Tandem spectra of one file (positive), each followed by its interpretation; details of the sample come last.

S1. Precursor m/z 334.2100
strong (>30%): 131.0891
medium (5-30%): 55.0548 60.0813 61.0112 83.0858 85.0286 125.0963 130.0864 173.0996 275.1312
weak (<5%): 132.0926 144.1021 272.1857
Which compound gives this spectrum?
Fragments with one fitting formula: 85.0286 C4H5O2+, 83.0858 C6H11+, 60.0813 C3H10N+, 55.0548 C4H7+. No confident formula. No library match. RT 213 s.

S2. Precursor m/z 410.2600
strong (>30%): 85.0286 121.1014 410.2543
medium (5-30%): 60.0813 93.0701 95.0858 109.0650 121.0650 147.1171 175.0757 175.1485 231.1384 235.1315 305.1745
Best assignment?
Fragments with one fitting formula: 147.1171 C11H15+, 121.1014 C9H13+, 95.0858 C7H11+, 93.0701 C7H9+, 85.0286 C4H5O2+, 60.0813 C3H10N+. No confident formula. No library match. RT 210 s.

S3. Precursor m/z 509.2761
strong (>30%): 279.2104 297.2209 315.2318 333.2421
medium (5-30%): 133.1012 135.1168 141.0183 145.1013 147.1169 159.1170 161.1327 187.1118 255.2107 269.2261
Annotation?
Fragments with one fitting formula: 161.1327 C12H17+, 159.1170 C12H15+, 147.1169 C11H15+, 145.1013 C11H13+, 135.1168 C10H15+, 133.1012 C10H13+. Ranked ion formulas (unconfirmed): C27H41O9+, score 0.37. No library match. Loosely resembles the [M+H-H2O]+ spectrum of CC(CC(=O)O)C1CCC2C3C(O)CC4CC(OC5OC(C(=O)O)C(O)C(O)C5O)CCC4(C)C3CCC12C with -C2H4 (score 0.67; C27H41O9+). RT 205 s.

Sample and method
Organism: Homo sapiens
Acquired on: Q Exactive
Study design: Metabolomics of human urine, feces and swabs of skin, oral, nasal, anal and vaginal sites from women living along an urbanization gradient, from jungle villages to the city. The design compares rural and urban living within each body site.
Extract: methanol
Material: urine
Method: C18 positive ESI, Q Exactive
Clinical group: healthy
Project: Amerindians UrbanizationGradient
